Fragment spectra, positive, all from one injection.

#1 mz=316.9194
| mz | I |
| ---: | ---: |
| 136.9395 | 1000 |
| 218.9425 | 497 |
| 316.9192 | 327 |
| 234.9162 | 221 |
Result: Probably not a sample metabolite as such: salt cluster ion, C4H9O8PNaK2+. (p = 0.97). tR 0.4 min.

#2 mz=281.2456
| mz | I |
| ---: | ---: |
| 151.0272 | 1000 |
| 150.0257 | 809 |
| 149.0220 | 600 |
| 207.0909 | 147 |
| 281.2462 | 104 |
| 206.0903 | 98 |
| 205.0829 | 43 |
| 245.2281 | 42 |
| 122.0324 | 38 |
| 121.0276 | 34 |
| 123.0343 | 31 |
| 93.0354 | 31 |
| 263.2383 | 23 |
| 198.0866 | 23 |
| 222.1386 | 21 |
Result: Ion formula probably C18H33O2+. This ion alone may not settle the call. Some main peaks are unassigned, so the spectrum may be mixed. tR 1.2 min.

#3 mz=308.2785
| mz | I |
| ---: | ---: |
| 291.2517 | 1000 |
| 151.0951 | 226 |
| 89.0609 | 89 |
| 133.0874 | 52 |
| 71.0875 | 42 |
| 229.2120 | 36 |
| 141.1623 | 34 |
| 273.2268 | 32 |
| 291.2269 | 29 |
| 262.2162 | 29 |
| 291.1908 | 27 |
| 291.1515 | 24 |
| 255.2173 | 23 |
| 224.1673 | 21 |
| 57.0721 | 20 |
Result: Ion formula probably C16H38NO4+. This spectrum alone may not be enough to confirm it. (p = 0.67). tR 1.3 min.
Candidates for C16H34O4 [M+NH4]+, with the chance of each: 2-[2-(2-decoxyethoxy)ethoxy]ethanol, CCCCCCCCCCOCCOCCOCCO, p=25%; 2-[2-(2-decan-2-yloxyethoxy)ethoxy]ethanol, CCCCCCCCC(C)OCCOCCOCCO, p=11%; none of these, p=64%
Peaks: 151.0951 = C6H15O4+; 291.2517 = C16H35O4+ loss of NH3

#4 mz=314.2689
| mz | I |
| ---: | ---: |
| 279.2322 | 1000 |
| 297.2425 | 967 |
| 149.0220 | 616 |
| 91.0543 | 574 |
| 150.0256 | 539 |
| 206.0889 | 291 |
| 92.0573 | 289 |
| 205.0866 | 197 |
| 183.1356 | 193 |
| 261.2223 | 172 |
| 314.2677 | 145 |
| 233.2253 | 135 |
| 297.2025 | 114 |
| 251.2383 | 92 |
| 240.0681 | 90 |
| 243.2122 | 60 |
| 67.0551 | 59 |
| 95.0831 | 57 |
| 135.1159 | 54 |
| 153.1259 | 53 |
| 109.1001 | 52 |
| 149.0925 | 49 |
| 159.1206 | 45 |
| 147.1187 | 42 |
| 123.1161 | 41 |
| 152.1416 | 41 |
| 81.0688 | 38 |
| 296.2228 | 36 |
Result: Ion C18H36NO3+, likely [M+NH4]+ of C18H32O3; structure open. (p = 0.80). tR 0.9 min.
Peaks: 67.0551 = C5H7+; 91.0543 = C7H7+; 109.1001 = C8H13+; 123.1161 = C9H15+; 135.1159 = C10H15+; 233.2253 = C17H29+ loss of CH7NO3; 261.2223 = C18H29O+ loss of 2 H2O + NH3; 279.2322 = C18H31O2+ loss of H2O + NH3; 297.2425 = C18H33O3+ loss of NH3; 314.2677 = C18H36NO3+ (precursor)

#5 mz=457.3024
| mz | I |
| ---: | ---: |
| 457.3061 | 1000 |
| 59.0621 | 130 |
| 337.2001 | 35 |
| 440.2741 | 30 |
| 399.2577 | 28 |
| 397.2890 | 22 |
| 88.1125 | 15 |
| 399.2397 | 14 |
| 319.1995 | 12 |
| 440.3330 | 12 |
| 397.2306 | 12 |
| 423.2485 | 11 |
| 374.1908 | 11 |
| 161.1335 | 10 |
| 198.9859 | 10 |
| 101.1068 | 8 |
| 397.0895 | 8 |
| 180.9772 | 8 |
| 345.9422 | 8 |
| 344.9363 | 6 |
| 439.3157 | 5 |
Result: Losses from the precursor: NH3 to 440.2741. Fragments with one fitting formula: 101.1068 C5H13N2+, 88.1125 C5H14N+. tR 1.3 min.

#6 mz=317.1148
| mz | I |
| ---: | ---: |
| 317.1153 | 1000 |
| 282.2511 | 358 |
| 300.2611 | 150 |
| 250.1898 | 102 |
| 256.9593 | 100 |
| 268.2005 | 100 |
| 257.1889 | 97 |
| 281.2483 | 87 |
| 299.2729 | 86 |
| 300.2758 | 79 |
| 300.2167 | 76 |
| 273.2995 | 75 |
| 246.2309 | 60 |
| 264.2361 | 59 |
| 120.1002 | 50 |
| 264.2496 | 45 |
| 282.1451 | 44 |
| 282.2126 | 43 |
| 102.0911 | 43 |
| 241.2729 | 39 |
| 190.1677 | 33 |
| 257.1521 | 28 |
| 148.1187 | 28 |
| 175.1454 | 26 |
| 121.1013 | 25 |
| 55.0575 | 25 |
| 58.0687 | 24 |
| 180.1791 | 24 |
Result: Fragments with one fitting formula: 121.1013 C9H13+. tR 0.9 min.

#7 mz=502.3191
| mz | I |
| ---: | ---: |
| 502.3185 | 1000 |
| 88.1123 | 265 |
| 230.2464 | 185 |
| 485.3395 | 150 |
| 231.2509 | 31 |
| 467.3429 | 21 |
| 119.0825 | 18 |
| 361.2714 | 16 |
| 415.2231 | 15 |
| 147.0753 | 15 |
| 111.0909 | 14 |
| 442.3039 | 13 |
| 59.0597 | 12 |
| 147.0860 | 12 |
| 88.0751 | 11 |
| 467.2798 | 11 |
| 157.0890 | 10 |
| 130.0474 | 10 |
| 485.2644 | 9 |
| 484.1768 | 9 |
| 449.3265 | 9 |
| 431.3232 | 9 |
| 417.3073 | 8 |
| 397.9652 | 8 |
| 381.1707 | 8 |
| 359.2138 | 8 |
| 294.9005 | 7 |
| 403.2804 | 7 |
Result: Fragments with one fitting formula: 147.0753 C5H11N2O3+, 111.0909 C6H11N2+, 88.1123 C5H14N+. tR 0.8 min.

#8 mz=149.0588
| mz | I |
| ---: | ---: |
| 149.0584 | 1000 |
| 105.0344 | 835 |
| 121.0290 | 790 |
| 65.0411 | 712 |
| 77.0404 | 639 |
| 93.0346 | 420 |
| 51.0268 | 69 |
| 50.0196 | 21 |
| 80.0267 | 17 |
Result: Ion formula probably C9H9O2+. This scan alone may not settle the call. tR 0.7 min.

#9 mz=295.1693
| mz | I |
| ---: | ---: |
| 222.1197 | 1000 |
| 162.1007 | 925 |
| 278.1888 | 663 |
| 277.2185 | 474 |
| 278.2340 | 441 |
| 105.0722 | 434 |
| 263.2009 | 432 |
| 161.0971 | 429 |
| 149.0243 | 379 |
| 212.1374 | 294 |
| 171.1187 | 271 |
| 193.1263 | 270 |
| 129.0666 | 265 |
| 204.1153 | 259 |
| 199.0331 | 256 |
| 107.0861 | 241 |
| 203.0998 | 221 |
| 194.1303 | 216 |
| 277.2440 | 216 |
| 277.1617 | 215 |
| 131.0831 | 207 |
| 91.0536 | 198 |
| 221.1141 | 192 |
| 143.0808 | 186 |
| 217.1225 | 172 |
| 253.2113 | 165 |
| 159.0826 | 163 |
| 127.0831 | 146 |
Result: Ion formula probably C20H23O2+. tR 1.0 min.

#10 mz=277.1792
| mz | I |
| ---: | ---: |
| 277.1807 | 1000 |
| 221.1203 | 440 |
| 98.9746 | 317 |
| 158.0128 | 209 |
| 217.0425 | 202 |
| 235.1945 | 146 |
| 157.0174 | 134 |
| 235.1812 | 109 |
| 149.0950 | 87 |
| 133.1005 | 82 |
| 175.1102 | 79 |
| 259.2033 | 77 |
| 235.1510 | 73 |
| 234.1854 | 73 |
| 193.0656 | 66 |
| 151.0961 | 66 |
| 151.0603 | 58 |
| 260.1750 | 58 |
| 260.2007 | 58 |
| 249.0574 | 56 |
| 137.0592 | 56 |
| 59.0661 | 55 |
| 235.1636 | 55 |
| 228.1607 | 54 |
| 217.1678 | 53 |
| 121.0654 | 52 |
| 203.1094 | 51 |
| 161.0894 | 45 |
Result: Composition C17H25O3+; not identified further. This ion alone may not settle the call. tR 0.9 min.

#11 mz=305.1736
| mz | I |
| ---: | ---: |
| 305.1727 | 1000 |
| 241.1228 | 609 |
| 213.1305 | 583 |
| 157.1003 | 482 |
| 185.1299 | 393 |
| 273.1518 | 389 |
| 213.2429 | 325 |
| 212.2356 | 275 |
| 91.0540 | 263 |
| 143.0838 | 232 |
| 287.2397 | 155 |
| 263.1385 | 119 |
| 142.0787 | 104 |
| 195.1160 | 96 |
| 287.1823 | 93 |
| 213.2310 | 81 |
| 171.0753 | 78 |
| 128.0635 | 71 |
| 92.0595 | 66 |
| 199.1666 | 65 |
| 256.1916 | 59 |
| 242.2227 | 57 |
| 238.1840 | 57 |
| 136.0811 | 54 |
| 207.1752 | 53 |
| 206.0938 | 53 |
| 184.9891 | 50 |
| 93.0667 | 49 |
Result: Ion formula probably C18H25O4+. tR 0.9 min.

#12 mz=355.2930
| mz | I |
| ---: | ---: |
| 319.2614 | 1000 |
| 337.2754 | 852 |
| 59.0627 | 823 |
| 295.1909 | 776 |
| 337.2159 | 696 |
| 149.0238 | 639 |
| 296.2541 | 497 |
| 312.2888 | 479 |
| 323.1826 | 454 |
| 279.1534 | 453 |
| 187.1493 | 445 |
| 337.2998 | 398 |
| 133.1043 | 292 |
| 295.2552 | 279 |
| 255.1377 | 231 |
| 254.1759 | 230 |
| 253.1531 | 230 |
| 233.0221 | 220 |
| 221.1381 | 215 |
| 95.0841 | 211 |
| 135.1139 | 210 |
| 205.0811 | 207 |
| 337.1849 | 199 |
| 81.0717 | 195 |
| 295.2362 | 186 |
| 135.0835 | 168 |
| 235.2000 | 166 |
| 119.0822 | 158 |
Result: Ion formula probably C20H39N2O3+. This ion alone may not settle the call. tR 0.9 min.

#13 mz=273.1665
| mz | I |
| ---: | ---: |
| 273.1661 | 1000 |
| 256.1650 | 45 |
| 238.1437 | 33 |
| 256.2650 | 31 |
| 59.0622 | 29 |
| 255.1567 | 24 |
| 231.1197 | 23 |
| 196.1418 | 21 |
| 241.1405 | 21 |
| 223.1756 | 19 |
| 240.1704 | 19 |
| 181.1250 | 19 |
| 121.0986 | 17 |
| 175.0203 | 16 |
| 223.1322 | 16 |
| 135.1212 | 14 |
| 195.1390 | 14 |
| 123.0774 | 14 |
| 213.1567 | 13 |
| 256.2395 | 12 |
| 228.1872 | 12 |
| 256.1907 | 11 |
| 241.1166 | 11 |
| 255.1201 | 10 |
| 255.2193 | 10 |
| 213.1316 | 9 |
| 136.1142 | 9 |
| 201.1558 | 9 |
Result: Losses from the precursor: CH4O to 241.1405, C3H6 to 231.1197. tR 0.5 min.

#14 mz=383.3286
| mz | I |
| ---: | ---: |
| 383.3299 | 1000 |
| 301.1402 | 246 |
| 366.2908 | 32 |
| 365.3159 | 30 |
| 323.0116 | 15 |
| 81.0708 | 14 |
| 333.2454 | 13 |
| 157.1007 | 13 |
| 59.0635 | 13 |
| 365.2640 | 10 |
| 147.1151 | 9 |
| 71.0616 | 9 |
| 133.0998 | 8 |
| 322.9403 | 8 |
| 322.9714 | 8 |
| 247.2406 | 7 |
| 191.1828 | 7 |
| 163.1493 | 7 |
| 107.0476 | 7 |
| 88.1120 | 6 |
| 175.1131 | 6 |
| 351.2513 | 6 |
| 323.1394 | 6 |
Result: Losses from the precursor: H2O to 365.3159. Fragments with one fitting formula: 157.1007 C12H13+. tR 0.9 min.

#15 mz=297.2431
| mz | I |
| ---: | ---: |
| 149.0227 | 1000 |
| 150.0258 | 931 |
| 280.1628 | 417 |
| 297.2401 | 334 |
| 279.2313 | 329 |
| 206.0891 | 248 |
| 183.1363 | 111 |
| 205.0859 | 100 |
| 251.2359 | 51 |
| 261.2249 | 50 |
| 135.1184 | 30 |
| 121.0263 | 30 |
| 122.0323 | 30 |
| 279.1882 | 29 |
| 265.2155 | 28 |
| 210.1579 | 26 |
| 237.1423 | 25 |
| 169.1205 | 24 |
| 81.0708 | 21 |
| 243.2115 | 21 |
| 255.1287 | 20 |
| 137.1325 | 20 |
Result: Ion formula probably C18H33O3+. This ion alone may not settle the call. tR 0.8 min.

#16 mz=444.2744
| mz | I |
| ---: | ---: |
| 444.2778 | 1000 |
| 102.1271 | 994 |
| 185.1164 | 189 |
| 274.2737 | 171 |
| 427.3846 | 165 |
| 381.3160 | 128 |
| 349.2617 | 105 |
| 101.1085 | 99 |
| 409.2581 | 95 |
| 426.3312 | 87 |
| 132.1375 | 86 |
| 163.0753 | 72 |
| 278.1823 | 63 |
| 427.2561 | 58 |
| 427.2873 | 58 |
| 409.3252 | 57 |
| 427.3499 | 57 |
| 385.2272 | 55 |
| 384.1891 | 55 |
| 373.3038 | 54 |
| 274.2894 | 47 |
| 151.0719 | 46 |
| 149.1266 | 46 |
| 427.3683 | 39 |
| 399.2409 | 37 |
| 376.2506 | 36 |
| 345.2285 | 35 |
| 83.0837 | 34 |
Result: Formula candidates: C26H38NO5+, score 0.35. Fragments with one fitting formula: 132.1375 C7H18NO+, 102.1271 C6H16N+. tR 1.0 min.

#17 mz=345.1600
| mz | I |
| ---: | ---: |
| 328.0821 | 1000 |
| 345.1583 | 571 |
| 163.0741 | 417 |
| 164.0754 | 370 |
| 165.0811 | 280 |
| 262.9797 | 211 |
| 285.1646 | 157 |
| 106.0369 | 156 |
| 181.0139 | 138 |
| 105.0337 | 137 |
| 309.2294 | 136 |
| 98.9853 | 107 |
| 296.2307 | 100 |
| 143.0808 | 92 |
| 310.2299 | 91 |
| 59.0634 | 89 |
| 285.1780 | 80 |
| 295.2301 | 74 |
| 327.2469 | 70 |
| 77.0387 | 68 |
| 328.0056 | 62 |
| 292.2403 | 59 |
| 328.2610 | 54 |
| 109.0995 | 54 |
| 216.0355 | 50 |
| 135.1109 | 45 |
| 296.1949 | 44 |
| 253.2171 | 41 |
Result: Fragments with one fitting formula: 143.0808 C6H11N2O2+, 77.0387 C6H5+. tR 0.9 min.

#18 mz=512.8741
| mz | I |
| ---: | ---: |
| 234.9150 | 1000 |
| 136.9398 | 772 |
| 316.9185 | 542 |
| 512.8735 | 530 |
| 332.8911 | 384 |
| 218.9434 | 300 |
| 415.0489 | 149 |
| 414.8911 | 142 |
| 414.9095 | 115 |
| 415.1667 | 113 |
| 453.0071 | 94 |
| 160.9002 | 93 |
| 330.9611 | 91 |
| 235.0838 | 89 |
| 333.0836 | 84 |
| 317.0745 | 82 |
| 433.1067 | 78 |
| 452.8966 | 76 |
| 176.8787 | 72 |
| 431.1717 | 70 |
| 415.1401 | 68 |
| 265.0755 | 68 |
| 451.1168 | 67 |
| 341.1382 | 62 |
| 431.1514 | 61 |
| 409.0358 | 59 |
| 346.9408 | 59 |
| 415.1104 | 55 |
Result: Likely inorganic or metal-containing ion. (p = 0.80). tR 0.4 min.

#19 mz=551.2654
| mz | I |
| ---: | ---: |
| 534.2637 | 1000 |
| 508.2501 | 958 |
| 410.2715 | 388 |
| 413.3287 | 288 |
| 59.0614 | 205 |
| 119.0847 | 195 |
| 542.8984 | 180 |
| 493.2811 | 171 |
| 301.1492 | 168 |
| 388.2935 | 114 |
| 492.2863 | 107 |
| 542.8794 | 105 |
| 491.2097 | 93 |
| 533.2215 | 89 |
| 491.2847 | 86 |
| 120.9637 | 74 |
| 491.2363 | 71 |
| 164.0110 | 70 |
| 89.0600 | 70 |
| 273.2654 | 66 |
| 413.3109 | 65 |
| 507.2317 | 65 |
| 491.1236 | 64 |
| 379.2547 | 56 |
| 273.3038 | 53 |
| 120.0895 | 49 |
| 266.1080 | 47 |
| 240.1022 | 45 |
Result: Fragments with one fitting formula: 119.0847 C9H11+, 89.0600 C4H9O2+. tR 1.3 min.

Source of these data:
Species: Mus musculus
Method: QTOF positive mode
Treatment: palmitate + oleate
Genotype: wild type
Material: macrophages
Project: Metabolomics Workbench ST000684 - GNPS - Effect of fatty acids on macrophage (wild type versus knockout) lipid levels
